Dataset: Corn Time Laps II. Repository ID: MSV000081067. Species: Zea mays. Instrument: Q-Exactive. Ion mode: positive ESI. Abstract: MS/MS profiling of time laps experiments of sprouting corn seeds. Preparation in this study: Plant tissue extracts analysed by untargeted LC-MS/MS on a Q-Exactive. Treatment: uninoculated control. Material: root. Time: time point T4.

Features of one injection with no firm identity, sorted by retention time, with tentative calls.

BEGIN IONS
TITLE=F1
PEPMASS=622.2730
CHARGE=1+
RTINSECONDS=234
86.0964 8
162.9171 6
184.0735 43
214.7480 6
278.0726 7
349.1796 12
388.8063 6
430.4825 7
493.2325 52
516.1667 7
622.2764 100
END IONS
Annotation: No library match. No confident formula. Losses from the precursor: C5H7NO3 to 493.2325. Fragments with one fitting formula: 86.0964 C5H12N+.

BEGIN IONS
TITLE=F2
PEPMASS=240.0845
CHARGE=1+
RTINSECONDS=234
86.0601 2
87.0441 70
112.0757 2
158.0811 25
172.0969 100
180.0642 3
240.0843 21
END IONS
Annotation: C9H15NNaO5+; most likely C9H15NO5 as [M+Na]+. No structure assigned. Class: Carboxylic acids and derivatives. Another ion of the same compound would help confirm this. Confidence 0.86.
Assigned peaks: m/z 240.0843 C9H15NNaO5+ precursor | m/z 172.0969 C8H14NO3+ (CHNaO2 lost) | m/z 158.0811 C7H12NO3+ (C2H3NaO2 lost) | m/z 87.0441 C4H7O2+ (C5H8NNaO3 lost)

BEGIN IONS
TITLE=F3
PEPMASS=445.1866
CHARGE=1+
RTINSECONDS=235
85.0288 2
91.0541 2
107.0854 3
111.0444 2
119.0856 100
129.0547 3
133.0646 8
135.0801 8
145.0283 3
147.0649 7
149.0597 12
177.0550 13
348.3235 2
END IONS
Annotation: Best ion formula, uncertain: C24H29O8+. This scan alone may not settle the call. Confidence 0.78.
Assigned peaks: m/z 177.0550 C10H9O3+ | m/z 149.0597 C9H9O2+ | m/z 147.0649 C6H11O4+ | m/z 135.0801 C9H11O+ | m/z 133.0646 C9H9O+ | m/z 119.0856 C9H11+

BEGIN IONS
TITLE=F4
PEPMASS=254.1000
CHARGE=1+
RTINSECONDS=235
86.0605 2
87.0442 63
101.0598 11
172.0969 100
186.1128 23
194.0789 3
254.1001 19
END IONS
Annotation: Tentatively 2-[acetyl(2-acetyloxyethyl)amino]ethyl acetate, CC(=O)OCCN(CCOC(C)=O)C(C)=O (C10H17NO5, [M+Na]+). Class: Carboxylic acids and derivatives. Confidence 0.65.
Candidates for C10H17NO5 [M+Na]+, with the chance of each: 2-[acetyl(2-acetyloxyethyl)amino]ethyl acetate, CC(=O)OCCN(CCOC(C)=O)C(C)=O (0.65) | not listed (0.35)
Assigned peaks: m/z 254.1001 C10H17NNaO5+ precursor | m/z 186.1128 C9H16NO3+ (CHNaO2 lost) | m/z 172.0969 C8H14NO3+ (C2H3NaO2 lost) | m/z 101.0598 C5H9O2+ (C5H8NNaO3 lost) | m/z 87.0442 C4H7O2+ (C6H10NNaO3 lost)

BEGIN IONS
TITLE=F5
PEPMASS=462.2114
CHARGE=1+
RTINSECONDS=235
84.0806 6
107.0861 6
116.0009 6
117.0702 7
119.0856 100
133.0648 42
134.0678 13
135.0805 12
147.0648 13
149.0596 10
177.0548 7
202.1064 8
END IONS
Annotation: C24H32NO8+; most likely C24H28O8 as [M+NH4]+. No structure assigned. This scan alone may not settle the call. Confidence 0.82.
Assigned peaks: m/z 202.1064 C9H16NO4+ | m/z 177.0548 C10H9O3+ | m/z 149.0596 C9H9O2+ | m/z 147.0648 C6H11O4+ | m/z 135.0805 C9H11O+ | m/z 133.0648 C9H9O+ | m/z 119.0856 C9H11+ | m/z 117.0702 C9H9+ | m/z 107.0861 C8H11+

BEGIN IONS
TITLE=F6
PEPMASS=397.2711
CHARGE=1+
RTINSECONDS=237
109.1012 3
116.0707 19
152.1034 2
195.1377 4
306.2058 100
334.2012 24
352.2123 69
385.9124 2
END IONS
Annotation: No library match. Candidate ion formulas, none certain: C21H37N2O5+ 0.21. Losses from the precursor: C2H7N to 352.2123. Fragments with one fitting formula: 116.0707 C5H10NO2+.

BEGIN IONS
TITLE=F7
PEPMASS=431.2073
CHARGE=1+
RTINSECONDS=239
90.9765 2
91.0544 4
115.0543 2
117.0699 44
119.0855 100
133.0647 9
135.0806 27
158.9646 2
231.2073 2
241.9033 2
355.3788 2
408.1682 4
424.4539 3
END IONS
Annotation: Best ion formula, uncertain: C24H31O7+. Confidence 0.63.
Assigned peaks: m/z 135.0806 C9H11O+ | m/z 133.0647 C9H9O+ | m/z 119.0855 C9H11+ | m/z 117.0699 C9H9+

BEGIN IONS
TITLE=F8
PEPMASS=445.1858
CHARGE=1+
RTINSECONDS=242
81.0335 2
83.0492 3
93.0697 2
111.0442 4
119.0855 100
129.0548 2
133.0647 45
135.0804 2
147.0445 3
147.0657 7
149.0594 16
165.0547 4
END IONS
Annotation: C24H29O8+; most likely C24H28O8 as [M+H]+. No structure assigned. Confidence 0.75.
Assigned peaks: m/z 149.0594 C9H9O2+ | m/z 147.0657 C6H11O4+ | m/z 133.0647 C9H9O+ | m/z 119.0855 C9H11+

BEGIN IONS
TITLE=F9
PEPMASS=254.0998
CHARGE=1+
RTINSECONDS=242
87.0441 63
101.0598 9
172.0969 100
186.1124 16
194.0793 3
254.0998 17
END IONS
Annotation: Tentatively 2-[acetyl(2-acetyloxyethyl)amino]ethyl acetate, CC(=O)OCCN(CCOC(C)=O)C(C)=O (C10H17NO5, [M+Na]+). Class: Carboxylic acids and derivatives. Confidence 0.65.
Candidates for C10H17NO5 [M+Na]+, with the chance of each: 2-[acetyl(2-acetyloxyethyl)amino]ethyl acetate, CC(=O)OCCN(CCOC(C)=O)C(C)=O (0.65) | not listed (0.35)
Assigned peaks: m/z 254.0998 C10H17NNaO5+ precursor | m/z 186.1124 C9H16NO3+ (CHNaO2 lost) | m/z 172.0969 C8H14NO3+ (C2H3NaO2 lost) | m/z 101.0598 C5H9O2+ (C5H8NNaO3 lost) | m/z 87.0441 C4H7O2+ (C6H10NNaO3 lost)

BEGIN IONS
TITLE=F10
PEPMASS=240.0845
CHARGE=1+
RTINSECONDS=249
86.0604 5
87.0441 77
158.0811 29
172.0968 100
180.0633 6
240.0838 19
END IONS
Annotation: C9H15NNaO5+; most likely C9H15NO5 as [M+Na]+. No structure assigned. Class: Carboxylic acids and derivatives. Another ion of the same compound would help confirm this. Confidence 0.84.
Assigned peaks: m/z 240.0838 C9H15NNaO5+ precursor | m/z 180.0633 C7H11NNaO3+ (C2H4O2 lost) | m/z 172.0968 C8H14NO3+ (CHNaO2 lost) | m/z 158.0811 C7H12NO3+ (C2H3NaO2 lost) | m/z 87.0441 C4H7O2+ (C5H8NNaO3 lost) | m/z 86.0604 C4H8NO+ (C5H7NaO4 lost)

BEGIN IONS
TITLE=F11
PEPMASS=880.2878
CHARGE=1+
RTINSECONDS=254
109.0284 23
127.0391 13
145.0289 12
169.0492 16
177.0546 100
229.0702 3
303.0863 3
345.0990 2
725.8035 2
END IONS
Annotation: Tentatively COc1cc(C=CC(=O)OCC2OC(COC(C)=O)(OC3OC(COC(C)=O)C(O)C(OC(C)=O)C3OC(C)=O)C(OC(=O)C=Cc3ccc(O)c(OC)c3)C2O)ccc1O or a related isomer (C40H46O21, [M+NH4]+). Class: Carboxylic acids and derivatives. Confidence 0.53.
Candidates for C40H46O21 [M+NH4]+, with the chance of each: COc1cc(C=CC(=O)OCC2OC(COC(C)=O)(OC3OC(COC(C)=O)C(OC(C)=O)C(O)C3OC(C)=O)C(OC(=O)C=Cc3ccc(O)c(OC)c3)C2O)ccc1O (0.30) | COc1cc(C=CC(=O)OCC2OC(COC(C)=O)(OC3OC(COC(C)=O)C(O)C(OC(C)=O)C3OC(C)=O)C(OC(=O)C=Cc3ccc(O)c(OC)c3)C2O)ccc1O (0.19) | COc1cc(C=CC(=O)OCC2OC(COC(C)=O)(OC3OC(COC(C)=O)C(OC(C)=O)C(OC(C)=O)C3O)C(OC(=O)C=Cc3ccc(O)c(OC)c3)C2O)ccc1O (0.09) | not listed (0.42)
Assigned peaks: m/z 177.0546 C10H9O3+ | m/z 169.0492 C8H9O4+ | m/z 145.0289 C9H5O2+ | m/z 127.0391 C6H7O3+ | m/z 109.0284 C6H5O2+

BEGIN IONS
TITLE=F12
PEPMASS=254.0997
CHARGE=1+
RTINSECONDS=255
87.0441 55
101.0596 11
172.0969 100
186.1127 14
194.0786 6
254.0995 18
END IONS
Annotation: Tentatively 2-[acetyl(2-acetyloxyethyl)amino]ethyl acetate, CC(=O)OCCN(CCOC(C)=O)C(C)=O (C10H17NO5, [M+Na]+). Class: Carboxylic acids and derivatives. Confidence 0.65.
Candidates for C10H17NO5 [M+Na]+, with the chance of each: 2-[acetyl(2-acetyloxyethyl)amino]ethyl acetate, CC(=O)OCCN(CCOC(C)=O)C(C)=O (0.65) | not listed (0.35)
Assigned peaks: m/z 254.0995 C10H17NNaO5+ precursor | m/z 194.0786 C8H13NNaO3+ (C2H4O2 lost) | m/z 186.1127 C9H16NO3+ (CHNaO2 lost) | m/z 172.0969 C8H14NO3+ (C2H3NaO2 lost) | m/z 101.0596 C5H9O2+ (C5H8NNaO3 lost) | m/z 87.0441 C4H7O2+ (C6H10NNaO3 lost)

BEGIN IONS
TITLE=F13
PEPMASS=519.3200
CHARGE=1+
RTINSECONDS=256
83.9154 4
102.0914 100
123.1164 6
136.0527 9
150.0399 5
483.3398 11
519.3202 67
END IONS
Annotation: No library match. Candidate ion formulas, none certain: C25H48N2O7P+ 0.21. Fragments with one fitting formula: 123.1164 C9H15+.

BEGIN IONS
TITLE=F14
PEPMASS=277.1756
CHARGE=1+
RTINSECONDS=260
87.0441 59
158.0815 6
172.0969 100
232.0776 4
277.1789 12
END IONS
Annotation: Best ion formula, uncertain: C12H25N2O5+. Confidence 0.90.
Assigned peaks: m/z 277.1789 C12H25N2O5+ precursor | m/z 172.0969 C8H14NO3+ (C4H11NO2 lost) | m/z 158.0815 C7H12NO3+ (C5H13NO2 lost) | m/z 87.0441 C4H7O2+ (C8H18N2O3 lost)

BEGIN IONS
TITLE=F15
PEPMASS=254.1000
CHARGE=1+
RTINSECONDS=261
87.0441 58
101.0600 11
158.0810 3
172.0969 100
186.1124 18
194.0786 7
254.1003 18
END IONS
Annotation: Tentatively 2-[acetyl(2-acetyloxyethyl)amino]ethyl acetate, CC(=O)OCCN(CCOC(C)=O)C(C)=O (C10H17NO5, [M+Na]+). Class: Carboxylic acids and derivatives. Confidence 0.65.
Candidates for C10H17NO5 [M+Na]+, with the chance of each: 2-[acetyl(2-acetyloxyethyl)amino]ethyl acetate, CC(=O)OCCN(CCOC(C)=O)C(C)=O (0.65) | not listed (0.35)
Assigned peaks: m/z 254.1003 C10H17NNaO5+ precursor | m/z 194.0786 C8H13NNaO3+ (C2H4O2 lost) | m/z 186.1124 C9H16NO3+ (CHNaO2 lost) | m/z 172.0969 C8H14NO3+ (C2H3NaO2 lost) | m/z 101.0600 C5H9O2+ (C5H8NNaO3 lost) | m/z 87.0441 C4H7O2+ (C6H10NNaO3 lost)

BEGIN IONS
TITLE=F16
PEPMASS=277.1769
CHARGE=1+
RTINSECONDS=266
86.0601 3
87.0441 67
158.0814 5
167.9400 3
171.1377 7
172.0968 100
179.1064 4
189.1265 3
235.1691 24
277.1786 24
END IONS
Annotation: Best ion formula, uncertain: C12H25N2O5+. This scan alone may not settle the call. Confidence 0.79.
Assigned peaks: m/z 277.1786 C12H25N2O5+ precursor | m/z 179.1064 C11H15O2+ (CH10N2O3 lost) | m/z 172.0968 C8H14NO3+ (C4H11NO2 lost) | m/z 171.1377 C10H19O2+ (C2H6N2O3 lost) | m/z 158.0814 C7H12NO3+ (C5H13NO2 lost) | m/z 87.0441 C4H7O2+ (C8H18N2O3 lost)
